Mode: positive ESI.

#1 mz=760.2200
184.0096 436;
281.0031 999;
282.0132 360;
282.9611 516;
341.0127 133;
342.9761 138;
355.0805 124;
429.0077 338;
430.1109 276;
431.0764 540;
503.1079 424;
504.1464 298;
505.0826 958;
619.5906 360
Likely siloxane background ion. This scan alone may not settle the call. RT 1402 s.

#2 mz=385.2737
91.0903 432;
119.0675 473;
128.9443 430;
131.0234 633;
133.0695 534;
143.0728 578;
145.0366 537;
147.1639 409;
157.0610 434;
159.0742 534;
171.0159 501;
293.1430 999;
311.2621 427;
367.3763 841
The ion is C25H37O3+. This scan alone may not settle the call. Much of the strong signal is not assigned to this ion. RT 1448 s.

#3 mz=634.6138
185.0840 16;
265.2765 42;
266.3037 28;
282.3452 15;
284.3482 19;
350.2398 13;
368.4516 18;
391.2805 15;
501.3449 15;
579.6282 20;
604.6652 43;
615.2513 31;
616.5777 999 <C41H76O3+•>;
617.4784 198
Tentative composition C41H80NO3+. This scan alone may not settle the call. RT 1459 s.

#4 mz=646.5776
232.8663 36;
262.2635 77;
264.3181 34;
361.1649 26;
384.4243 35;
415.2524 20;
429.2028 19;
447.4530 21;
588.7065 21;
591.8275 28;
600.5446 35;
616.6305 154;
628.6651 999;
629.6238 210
The ion is C41H76NO4+. This scan alone may not settle the call. Much of the strong signal is not assigned to this ion. RT 1464 s.

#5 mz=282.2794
95.0856 41 <C7H11+>;
97.1012 77 <C7H13+>;
100.0759 41 <C5H10NO+>;
109.1012 41 <C8H13+>;
111.1170 56 <C8H15+>;
114.0915 55 <C6H12NO+>;
121.1012 38 <C9H13+>;
128.1072 54 <C7H14NO+>;
135.1170 54 <C10H15+>;
142.1229 33 <C8H16NO+>;
149.1328 45 <C11H17+>;
247.2426 177 <C18H31+ (H2O + NH3 lost)>;
265.2531 173 <C18H33O+ (NH3 lost)>;
282.2797 999 <C18H36NO+ precursor>
Tentatively the lipid FA 18:1 amide (C18H35NO, [M+H]+). RT 1468 s.

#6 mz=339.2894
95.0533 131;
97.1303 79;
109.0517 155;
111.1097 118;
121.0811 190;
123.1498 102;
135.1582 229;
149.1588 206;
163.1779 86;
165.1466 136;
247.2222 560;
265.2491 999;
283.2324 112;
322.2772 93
The ion is C21H39O3+. This scan alone may not settle the call. Much of the strong signal is not assigned to this ion. RT 1477 s.

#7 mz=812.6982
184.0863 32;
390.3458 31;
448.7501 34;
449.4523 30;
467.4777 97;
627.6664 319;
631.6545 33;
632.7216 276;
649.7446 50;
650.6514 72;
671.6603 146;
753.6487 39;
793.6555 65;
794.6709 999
Tentative composition C48H94NO8+. RT 1495 s.

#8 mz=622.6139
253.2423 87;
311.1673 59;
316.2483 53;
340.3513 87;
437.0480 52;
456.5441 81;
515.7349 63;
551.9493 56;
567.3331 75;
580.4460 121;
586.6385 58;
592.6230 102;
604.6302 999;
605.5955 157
Tentative composition C40H80NO3+. Much of the strong signal is not assigned to this ion. RT 1498 s.

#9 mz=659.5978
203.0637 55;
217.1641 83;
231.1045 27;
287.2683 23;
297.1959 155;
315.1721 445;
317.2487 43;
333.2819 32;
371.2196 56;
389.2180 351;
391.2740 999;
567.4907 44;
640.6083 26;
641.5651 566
The ion is C43H79O4+. This scan alone may not settle the call. RT 1510 s.

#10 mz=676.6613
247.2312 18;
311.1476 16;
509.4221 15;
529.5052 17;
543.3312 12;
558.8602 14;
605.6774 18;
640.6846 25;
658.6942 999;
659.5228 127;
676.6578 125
Likely inorganic or metal-containing ion. RT 1529 s.

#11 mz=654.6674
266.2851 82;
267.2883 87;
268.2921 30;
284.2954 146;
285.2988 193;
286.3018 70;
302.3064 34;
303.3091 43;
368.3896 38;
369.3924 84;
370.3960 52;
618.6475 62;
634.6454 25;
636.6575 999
The ion is C42H86NO3+. What was isolated is the M+2 isotope of that ion. RT 1550 s.

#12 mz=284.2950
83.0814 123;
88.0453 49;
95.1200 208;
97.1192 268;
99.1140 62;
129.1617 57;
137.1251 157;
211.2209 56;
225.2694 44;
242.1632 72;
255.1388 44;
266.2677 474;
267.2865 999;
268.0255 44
Tentative composition C18H38NO+. Much of the strong signal is not assigned to this ion. RT 1551 s.

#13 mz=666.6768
97.1015 16;
109.1008 17;
266.2859 86;
280.3008 96 <C19H38N+>;
284.2956 180 <C18H38NO+>;
298.3114 172 <C19H40NO+>;
302.3072 51;
311.2947 28;
312.3273 22;
316.3202 35;
368.3896 85 <C24H50NO+>;
382.4071 73;
630.6589 72;
648.6670 999 <C43H86NO2+ (H2O lost)>
Tentatively the lipid Cer 43:0;O2 (C43H87NO3, [M+H]+). RT 1572 s.

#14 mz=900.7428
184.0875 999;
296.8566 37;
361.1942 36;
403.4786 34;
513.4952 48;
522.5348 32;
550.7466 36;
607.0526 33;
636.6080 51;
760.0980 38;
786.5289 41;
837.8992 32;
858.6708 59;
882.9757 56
The ion is C52H103NO8P+. This scan alone may not settle the call. RT 1575 s.

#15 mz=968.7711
285.2186 76;
293.1239 37;
311.2601 57;
339.2770 54;
595.4600 107 <C38H61NO4+•>;
621.5161 130;
623.5188 999 <C45H67O+>;
647.5308 160 <C43H69NO3+•>;
649.5735 212 <C48H73+>;
671.5747 38;
697.5077 104 <C46H67NO4+•>;
723.5388 39;
933.7661 38;
951.8138 411
Tentative composition C63H102NO6+. RT 1593 s.

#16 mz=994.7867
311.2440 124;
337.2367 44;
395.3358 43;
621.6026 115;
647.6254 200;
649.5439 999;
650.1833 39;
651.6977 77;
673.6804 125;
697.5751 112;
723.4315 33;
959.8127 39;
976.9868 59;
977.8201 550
Tentative composition C65H104NO6+. RT 1593 s.

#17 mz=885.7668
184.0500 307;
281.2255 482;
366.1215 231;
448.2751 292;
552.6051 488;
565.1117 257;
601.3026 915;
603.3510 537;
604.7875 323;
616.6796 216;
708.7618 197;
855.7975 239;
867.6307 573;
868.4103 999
Tentative composition C55H101N2O6+. Another ion of the same compound would help confirm this. RT 1594 s.

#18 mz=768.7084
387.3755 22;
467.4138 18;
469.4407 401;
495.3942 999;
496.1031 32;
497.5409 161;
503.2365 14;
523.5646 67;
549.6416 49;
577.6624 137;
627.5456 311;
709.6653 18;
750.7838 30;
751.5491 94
Tentative composition C47H94NO6+. Much of the strong signal is not assigned to this ion. RT 1600 s.

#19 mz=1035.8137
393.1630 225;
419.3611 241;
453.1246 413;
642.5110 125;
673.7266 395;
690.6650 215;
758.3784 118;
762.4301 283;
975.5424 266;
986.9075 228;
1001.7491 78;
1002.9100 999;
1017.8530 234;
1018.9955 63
The ion is C67H107N2O6+. Another ion of the same compound would help confirm this. RT 1609 s.

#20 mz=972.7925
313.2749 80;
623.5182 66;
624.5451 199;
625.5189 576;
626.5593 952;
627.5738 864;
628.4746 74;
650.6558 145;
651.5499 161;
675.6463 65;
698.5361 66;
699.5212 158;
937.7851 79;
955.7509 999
Tentative composition C63H104NO6+. What was isolated is the M+2 isotope of that ion. RT 1620 s.

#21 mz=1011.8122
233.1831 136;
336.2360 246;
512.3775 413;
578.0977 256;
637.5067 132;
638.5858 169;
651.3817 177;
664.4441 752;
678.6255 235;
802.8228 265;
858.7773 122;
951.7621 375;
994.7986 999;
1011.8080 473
Tentative composition C65H107N2O6+. Another ion of the same compound would help confirm this. RT 1620 s.

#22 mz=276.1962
163.0757 51 <C10H11O2+>;
177.1858 109;
218.0845 36;
220.0875 143;
233.2042 91;
234.1620 999 <C15H22O2+•>;
259.1917 19
Tentative composition C17H26NO2+. RT 1623 s.

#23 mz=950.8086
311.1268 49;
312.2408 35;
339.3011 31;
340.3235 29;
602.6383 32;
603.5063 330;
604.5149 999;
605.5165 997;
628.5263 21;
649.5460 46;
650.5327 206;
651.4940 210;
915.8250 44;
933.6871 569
Tentative composition C61H106NO6+. What was isolated is the M+2 isotope of that ion. RT 1655 s.

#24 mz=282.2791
95.0856 52 <C7H11+>;
97.1013 95 <C7H13+>;
109.1014 50 <C8H13+>;
111.1170 74 <C8H15+>;
114.0914 84 <C6H12NO+>;
128.1072 62 <C7H14NO+>;
135.1171 62 <C10H15+>;
142.1231 49 <C8H16NO+>;
149.1328 60 <C11H17+>;
156.1388 44 <C9H18NO+>;
163.1485 44;
247.2426 221 <C18H31+ (H2O + NH3 lost)>;
265.2533 241 <C18H33O+ (NH3 lost)>;
282.2798 999 <C18H36NO+ precursor>
Tentatively the lipid FA 18:1 amide (C18H35NO, [M+H]+). RT 1672 s.

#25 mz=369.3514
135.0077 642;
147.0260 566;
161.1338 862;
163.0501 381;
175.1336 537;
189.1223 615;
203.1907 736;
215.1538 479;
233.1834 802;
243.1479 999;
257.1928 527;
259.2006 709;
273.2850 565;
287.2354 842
The ion is C27H45+. This scan alone may not settle the call. Much of the strong signal is not assigned to this ion. RT 1698 s.

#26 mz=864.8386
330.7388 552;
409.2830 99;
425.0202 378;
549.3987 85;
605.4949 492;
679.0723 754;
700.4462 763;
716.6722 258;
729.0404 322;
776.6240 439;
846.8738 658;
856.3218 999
Tentative composition C55H110NO5+. This scan alone may not settle the call. Much of the strong signal is not assigned to this ion. RT 1810 s.

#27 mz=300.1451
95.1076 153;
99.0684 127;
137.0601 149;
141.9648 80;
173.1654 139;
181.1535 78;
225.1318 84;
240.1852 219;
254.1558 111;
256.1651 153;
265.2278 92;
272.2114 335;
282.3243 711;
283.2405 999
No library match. No formula scored well. Low-mass fragments fit 137.0601 C8H9O2+. RT 1849 s.

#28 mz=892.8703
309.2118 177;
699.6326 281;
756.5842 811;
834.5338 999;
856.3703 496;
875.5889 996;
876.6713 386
Tentative composition C57H114NO5+. RT 1853 s.

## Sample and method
Species: Homo sapiens
Instrument: LTQ Orbitrap Velos
Material: cells
Treatment: SARS-CoV-2 infection (USA-WA1/2020)
Strain: HEK293T-ACE2
Project: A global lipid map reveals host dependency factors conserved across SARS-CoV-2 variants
